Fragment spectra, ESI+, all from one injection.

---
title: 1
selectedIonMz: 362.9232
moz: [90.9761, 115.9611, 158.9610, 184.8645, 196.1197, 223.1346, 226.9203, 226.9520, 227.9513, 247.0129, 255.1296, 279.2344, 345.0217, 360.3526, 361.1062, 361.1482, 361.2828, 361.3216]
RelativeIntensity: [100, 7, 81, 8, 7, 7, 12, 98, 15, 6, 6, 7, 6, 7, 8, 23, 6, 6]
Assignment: Reads as inorganic or metal-containing ion. Retention time: 10.1 min.

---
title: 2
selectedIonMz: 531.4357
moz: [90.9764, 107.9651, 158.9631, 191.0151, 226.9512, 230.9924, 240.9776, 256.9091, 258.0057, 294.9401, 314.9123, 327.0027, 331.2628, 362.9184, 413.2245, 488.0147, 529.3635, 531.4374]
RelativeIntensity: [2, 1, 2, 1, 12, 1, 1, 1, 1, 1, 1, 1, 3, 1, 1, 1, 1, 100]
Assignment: Best ion formula, uncertain: C32H60NaO4+. This ion alone may not settle the call. Retention time: 10.1 min.

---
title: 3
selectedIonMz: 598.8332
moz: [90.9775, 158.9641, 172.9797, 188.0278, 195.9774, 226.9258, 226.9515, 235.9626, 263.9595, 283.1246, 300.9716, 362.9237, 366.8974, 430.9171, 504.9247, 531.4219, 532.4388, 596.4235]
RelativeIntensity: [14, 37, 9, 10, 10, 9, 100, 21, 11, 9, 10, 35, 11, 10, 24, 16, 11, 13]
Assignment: Reads as inorganic or metal-containing ion. Retention time: 10.2 min.

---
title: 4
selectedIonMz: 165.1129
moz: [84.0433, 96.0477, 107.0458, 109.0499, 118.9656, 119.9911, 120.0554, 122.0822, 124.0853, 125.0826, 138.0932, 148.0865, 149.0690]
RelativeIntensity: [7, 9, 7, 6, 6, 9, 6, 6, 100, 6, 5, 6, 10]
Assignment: Best ion formula, uncertain: C8H13N4+. This scan alone may not settle the call. Some main peaks are unassigned, so the spectrum may be mixed. Retention time: 10.2 min.

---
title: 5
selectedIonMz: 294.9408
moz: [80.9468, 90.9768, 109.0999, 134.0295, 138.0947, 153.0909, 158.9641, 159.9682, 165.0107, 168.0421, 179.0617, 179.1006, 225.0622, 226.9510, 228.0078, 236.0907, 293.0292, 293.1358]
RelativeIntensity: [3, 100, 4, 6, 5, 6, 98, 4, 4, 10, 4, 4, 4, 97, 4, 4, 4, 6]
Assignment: Likely salt cluster ion: C4O4F6Na3+. Retention time: 10.2 min.

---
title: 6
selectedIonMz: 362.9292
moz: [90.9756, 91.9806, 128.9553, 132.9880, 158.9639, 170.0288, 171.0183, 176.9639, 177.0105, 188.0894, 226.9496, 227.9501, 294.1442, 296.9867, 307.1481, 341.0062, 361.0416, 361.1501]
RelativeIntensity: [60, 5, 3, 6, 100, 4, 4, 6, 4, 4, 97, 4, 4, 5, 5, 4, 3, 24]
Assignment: Reads as inorganic or metal-containing ion. Retention time: 10.3 min.

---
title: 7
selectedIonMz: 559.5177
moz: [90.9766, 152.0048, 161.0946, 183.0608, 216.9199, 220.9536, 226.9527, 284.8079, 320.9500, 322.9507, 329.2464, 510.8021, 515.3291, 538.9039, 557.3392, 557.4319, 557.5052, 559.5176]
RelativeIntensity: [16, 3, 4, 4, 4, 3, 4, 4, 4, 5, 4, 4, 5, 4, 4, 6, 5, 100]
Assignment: Best ion formula, uncertain: C34H68N2NaO2+. This ion alone may not settle the call. Retention time: 10.3 min.

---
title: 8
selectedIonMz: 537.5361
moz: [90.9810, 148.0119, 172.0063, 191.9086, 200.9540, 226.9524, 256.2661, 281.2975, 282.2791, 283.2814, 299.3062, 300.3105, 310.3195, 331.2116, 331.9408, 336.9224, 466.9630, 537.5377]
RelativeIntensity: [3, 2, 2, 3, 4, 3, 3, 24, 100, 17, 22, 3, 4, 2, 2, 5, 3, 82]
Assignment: Ion C34H69N2O2+, likely [M+H]+ of C34H68N2O2; structure open. This scan alone may not settle the call. Retention time: 10.4 min.
Peaks:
537.5377 precursor
299.3062 C18H39N2O+
282.2791 C18H36NO+
Candidates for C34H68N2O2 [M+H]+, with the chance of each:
N-[2-(hexadecanoylamino)ethyl]hexadecanamide, CCCCCCCCCCCCCCCC(=O)NCCNC(=O)CCCCCCCCCCCCCCC 31%
2-hexyl-N-[2-(2-hexyldecanoylamino)ethyl]decanamide, CCCCCCCCC(CCCCCC)C(=O)NCCNC(=O)C(CCCCCC)CCCCCCCC 4%
something else 65%

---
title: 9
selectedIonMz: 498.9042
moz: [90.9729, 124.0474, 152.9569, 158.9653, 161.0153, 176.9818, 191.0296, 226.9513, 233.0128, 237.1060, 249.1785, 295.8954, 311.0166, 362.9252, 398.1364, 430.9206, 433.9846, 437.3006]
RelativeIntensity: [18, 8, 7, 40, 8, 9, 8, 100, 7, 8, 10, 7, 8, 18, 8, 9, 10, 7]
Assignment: Reads as inorganic or metal-containing ion. This scan alone may not settle the call. Retention time: 10.4 min.

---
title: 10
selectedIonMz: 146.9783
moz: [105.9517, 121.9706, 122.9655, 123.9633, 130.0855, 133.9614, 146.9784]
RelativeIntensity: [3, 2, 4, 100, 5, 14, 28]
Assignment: Reads as inorganic or metal-containing ion. Retention time: 10.4 min.

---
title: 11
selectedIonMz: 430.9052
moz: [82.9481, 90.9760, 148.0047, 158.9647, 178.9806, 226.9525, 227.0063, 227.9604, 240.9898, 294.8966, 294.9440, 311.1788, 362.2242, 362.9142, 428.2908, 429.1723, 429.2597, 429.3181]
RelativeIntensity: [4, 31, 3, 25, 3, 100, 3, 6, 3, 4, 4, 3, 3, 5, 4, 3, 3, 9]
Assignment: Reads as inorganic or metal-containing ion. Retention time: 10.4 min.

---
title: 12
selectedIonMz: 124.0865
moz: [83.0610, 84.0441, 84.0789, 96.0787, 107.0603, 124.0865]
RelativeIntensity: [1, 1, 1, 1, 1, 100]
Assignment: Best ion formula, uncertain: C6H10N3+. Retention time: 10.4 min.

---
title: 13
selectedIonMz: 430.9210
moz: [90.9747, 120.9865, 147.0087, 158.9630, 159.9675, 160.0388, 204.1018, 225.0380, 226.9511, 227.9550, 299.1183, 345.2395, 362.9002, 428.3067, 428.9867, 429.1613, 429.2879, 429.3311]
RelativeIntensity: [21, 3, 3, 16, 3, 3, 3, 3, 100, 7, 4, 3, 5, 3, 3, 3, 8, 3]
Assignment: Reads as inorganic or metal-containing ion. Retention time: 10.4 min.

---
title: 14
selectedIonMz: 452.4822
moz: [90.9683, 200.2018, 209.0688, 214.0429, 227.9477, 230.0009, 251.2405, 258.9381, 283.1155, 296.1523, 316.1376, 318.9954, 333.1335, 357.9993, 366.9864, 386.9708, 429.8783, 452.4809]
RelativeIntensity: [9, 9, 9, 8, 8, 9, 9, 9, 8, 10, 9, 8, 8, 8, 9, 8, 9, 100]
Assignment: Best ion formula, uncertain: C30H62NO+. This scan alone may not settle the call. Retention time: 10.4 min.

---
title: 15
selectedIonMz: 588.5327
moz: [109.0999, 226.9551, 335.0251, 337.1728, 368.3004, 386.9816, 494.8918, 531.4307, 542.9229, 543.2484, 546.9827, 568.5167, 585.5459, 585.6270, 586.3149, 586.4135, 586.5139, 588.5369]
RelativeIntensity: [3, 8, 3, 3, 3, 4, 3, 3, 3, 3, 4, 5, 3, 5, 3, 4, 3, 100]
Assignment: Best ion formula, uncertain: C38H70NO3+. This scan alone may not settle the call. Retention time: 10.5 min.

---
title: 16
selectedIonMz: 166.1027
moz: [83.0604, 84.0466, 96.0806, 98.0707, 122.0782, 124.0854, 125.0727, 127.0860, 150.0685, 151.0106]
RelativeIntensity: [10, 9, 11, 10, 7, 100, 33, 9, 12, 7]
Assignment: No annotation. Retention time: 10.5 min.

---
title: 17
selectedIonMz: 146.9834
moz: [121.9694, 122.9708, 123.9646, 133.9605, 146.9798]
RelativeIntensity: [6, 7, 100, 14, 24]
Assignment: Reads as inorganic or metal-containing ion. Retention time: 10.5 min.

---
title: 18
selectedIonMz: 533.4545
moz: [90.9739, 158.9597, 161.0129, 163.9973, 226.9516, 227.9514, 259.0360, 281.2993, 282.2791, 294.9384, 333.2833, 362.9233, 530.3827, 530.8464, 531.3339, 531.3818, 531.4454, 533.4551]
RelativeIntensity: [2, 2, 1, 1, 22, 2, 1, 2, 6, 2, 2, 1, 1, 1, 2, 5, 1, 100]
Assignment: Best ion formula, uncertain: C29H61N2O6+. This scan alone may not settle the call. Retention time: 10.5 min.

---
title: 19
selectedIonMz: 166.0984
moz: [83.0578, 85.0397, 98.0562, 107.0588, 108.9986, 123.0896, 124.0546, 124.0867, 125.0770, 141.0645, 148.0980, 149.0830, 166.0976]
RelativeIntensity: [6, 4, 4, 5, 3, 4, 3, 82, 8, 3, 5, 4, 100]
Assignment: Ion C8H12N3O+, likely [M+H]+ of C8H11N3O; structure open. This scan alone may not settle the call. Retention time: 10.5 min.
Peaks:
166.0976 precursor
124.0867 C6H10N3+ (loss of C2H2O)
85.0397 C3H5N2O+ (loss of C5H7N)
Candidates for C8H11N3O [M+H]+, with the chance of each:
N-(2,5-dimethylpyrimidin-4-yl)acetamide, CC(=O)Nc1nc(C)ncc1C (in silico) 6%
N-(2,6-dimethylpyrimidin-4-yl)acetamide, CC(=O)Nc1cc(C)nc(C)n1 (in silico) 4%
N-(4,6-dimethylpyrimidin-2-yl)acetamide, CC(=O)Nc1nc(C)cc(C)n1 4%
something else 86%

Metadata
Sample origin: Homo sapiens
Mass spectrometer: impact
Sample: method: C18 reverse phase, ESI positive, Maxis Impact HD; extract: ethanol-water (9:1); material: feces; time: day 2; clinical group: healthy
Data set: Malawi Legume Study
Tags: Stool, metabolomics
